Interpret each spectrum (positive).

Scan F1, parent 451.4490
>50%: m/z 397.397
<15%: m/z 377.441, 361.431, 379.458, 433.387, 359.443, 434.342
Tentative composition C30H59O2+. A better scan would help confirm this. Much of the strong signal is not assigned to this ion. It comes off at 71.8 min.

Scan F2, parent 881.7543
>50%: m/z 599.538, 625.575 [C39H77O5+]
15-50%: m/z 597.585, 601.684
<15%: m/z 864.004, 573.588, 603.484, 627.598, 577.642, 794.657, 575.620, 600.565, 571.550, 579.641, 626.708, 864.898, 602.768, 521.603
Likely formula C55H102O6 ([M+Na]+, ion C55H102NaO6+). Class: Glycerolipids. A better scan would help confirm this. Confidence 0.86. It comes off at 71.7 min.

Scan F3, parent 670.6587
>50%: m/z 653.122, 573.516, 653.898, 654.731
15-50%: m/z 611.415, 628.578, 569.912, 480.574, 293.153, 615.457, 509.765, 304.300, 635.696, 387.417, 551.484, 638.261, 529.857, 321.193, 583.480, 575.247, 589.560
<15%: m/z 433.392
Tentative composition C42H86NO4+. What was isolated is the M+2 isotope of that ion. It comes off at 70.6 min.

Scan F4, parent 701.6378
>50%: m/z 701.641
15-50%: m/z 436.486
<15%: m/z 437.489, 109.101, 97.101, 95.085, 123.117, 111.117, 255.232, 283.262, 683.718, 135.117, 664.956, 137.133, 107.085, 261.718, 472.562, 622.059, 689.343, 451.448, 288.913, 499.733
Tentative composition C44H86NaO4+. This ion alone may not settle the call. It comes off at 71.3 min.

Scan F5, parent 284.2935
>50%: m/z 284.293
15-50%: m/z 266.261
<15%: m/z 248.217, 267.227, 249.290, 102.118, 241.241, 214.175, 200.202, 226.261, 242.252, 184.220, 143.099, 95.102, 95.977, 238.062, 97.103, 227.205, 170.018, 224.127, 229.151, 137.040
Tentative composition C18H38NO+. It comes off at 70.8 min.

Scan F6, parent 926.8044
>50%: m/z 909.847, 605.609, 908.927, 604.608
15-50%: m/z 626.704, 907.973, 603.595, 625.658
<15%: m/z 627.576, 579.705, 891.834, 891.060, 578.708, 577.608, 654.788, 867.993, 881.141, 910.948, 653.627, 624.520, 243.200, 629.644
The ion is C59H106NO6+. What was isolated is the M+2 isotope of that ion. It comes off at 70.8 min.

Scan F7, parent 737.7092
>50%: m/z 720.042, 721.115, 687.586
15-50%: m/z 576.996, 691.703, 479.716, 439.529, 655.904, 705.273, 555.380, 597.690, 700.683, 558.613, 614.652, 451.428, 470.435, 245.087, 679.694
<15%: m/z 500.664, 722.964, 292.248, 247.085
The ion is C46H93N2O4+. This ion alone may not settle the call. It comes off at 71.3 min.

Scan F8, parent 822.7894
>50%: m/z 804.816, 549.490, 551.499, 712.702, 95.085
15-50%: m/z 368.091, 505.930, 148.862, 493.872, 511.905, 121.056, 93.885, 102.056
Tentative composition C52H104NO5+. A better scan would help confirm this. It comes off at 71.2 min.

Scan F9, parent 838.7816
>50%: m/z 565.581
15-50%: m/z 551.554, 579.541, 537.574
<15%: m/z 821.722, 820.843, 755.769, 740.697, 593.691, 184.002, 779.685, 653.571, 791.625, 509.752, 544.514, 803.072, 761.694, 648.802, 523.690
Tentative composition C52H104NO6+. It comes off at 71.8 min.

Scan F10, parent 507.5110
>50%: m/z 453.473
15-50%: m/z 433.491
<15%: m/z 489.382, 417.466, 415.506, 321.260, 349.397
Tentative composition C34H67O2+. A better scan would help confirm this. It comes off at 70.8 min.

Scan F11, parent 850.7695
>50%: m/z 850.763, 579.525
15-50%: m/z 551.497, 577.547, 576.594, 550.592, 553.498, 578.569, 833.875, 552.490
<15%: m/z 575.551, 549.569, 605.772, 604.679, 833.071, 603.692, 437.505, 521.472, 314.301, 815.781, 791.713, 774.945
Tentative composition C53H102NO6+. What was isolated is the M+2 isotope of that ion. It comes off at 70.8 min.

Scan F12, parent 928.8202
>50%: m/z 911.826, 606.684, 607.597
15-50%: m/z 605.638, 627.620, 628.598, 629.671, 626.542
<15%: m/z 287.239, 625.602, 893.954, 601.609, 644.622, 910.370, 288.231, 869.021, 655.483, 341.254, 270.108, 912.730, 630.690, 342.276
Tentative composition C59H108NO6+. What was isolated is the M+2 isotope of that ion. It comes off at 71.5 min.

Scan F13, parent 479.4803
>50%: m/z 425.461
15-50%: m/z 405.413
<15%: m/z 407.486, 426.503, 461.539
Tentative composition C32H63O2+. A better scan would help confirm this. Much of the strong signal is not assigned to this ion. It comes off at 71.0 min.

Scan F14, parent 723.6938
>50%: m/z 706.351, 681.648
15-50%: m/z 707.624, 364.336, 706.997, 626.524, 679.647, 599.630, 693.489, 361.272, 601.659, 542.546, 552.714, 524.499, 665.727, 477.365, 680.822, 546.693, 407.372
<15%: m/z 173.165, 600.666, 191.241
Mass differences fit C3H6 to 681.648. By mass alone: 173.165 C9H21N2O+. It comes off at 70.9 min.

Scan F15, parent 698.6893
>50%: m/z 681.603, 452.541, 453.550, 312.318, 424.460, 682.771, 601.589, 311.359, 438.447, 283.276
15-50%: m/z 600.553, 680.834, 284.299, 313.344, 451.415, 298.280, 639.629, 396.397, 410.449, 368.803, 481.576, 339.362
Tentative composition C44H90NO4+. What was isolated is the M+2 isotope of that ion. It comes off at 71.3 min.

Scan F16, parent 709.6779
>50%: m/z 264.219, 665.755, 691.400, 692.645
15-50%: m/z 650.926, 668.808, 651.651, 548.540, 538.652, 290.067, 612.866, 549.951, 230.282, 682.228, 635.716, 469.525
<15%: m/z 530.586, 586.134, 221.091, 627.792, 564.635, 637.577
Tentative composition C44H89N2O4+. It comes off at 70.5 min.

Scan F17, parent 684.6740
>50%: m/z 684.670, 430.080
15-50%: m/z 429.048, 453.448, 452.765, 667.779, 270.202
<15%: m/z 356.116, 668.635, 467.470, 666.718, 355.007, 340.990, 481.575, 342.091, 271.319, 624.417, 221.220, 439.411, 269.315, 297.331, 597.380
Likely siloxane background ion. A better scan would help confirm this. Confidence 0.93. It comes off at 70.9 min.

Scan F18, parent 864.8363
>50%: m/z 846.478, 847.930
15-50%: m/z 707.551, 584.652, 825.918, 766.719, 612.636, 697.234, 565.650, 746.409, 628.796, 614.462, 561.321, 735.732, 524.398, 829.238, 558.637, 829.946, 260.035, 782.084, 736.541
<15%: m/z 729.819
Tentative composition C55H110NO5+. A better scan would help confirm this. It comes off at 71.6 min.

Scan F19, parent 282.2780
>50%: m/z 282.278 [C18H36NO+ precursor]
15-50%: m/z 247.241 [C18H31+ (H2O + NH3 lost)], 265.252 [C18H33O+ (NH3 lost)], 97.101 [C7H13+]
<15%: m/z 135.116 [C10H15+], 114.091 [C6H12NO+], 111.117 [C8H15+], 149.132 [C11H17+], 95.085 [C7H11+], 128.107 [C7H14NO+], 109.101 [C8H13+], 121.101 [C9H13+], 163.148, 142.122 [C8H16NO+], 100.075 [C5H10NO+], 111.080 [C7H11O+], 125.096 [C8H13O+], 123.117 [C9H15+], 177.163, 156.138 [C9H18NO+], 139.111 [C9H15O+], 153.127 [C10H17O+]
A weak lead: FA 18:1 amide, C18H35NO, [M+H]+. Confidence 0.53. It comes off at 71.0 min.

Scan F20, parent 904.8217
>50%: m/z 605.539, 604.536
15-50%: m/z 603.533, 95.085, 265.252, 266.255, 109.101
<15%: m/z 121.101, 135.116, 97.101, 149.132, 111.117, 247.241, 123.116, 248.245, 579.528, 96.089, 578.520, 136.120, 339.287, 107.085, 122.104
Tentative composition C57H108NO6+. What was isolated is the M+2 isotope of that ion. Confidence 0.80. It comes off at 71.5 min.

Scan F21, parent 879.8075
>50%: m/z 579.552, 580.529 [C36H70NO4+], 578.545
15-50%: m/z 862.806, 605.559 [C38H73N2O3+], 606.582 [C39H76NO3+], 604.558
<15%: m/z 577.552 [C38H73O3+], 861.930, 608.594, 607.715, 603.673, 581.581
Tentative composition C54H107N2O6+. A better scan would help confirm this. Confidence 0.75. It comes off at 71.5 min.

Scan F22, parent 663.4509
>50%: m/z 495.264 [C30H40O4P+], 551.328 [C34H48O4P+]
15-50%: m/z 607.390 [C38H56O4P+ (C4H8 lost)]
<15%: m/z 439.203 [C26H32O4P+], 284.294
Likely Tris(2,4-di-tert-butylphenyl)phosphate, CC(C)(C)c1ccc(OP(=O)(Oc2ccc(C(C)(C)C)cc2C(C)(C)C)Oc2ccc(C(C)(C)C)cc2C(C)(C)C)c(C(C)(C)C)c1 (C42H63O4P, [M+H]+). Class: Organic phosphoric acids and derivatives. Confidence 0.80. It comes off at 71.0 min.
Candidates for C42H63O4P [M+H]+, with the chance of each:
  Tris(2,4-di-tert-butylphenyl)phosphate, CC(C)(C)c1ccc(OP(=O)(Oc2ccc(C(C)(C)C)cc2C(C)(C)C)Oc2ccc(C(C)(C)C)cc2C(C)(C)C)c(C(C)(C)C)c1 0.80
  tris(3,5-ditert-butylphenyl) phosphate, CC(C)(C)c1cc(OP(=O)(Oc2cc(C(C)(C)C)cc(C(C)(C)C)c2)Oc2cc(C(C)(C)C)cc(C(C)(C)C)c2)cc(C(C)(C)C)c1 0.04
  something else 0.16

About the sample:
Sample origin: Mus musculus
MS platform: LTQ Orbitrap Velos
Material: brain cortex
Extract: MPLEx chloroform/methanol, lipid phase
Strain: C57BL/6J
Time: 1 days
Treatment: wild-type West Nile virus
Method: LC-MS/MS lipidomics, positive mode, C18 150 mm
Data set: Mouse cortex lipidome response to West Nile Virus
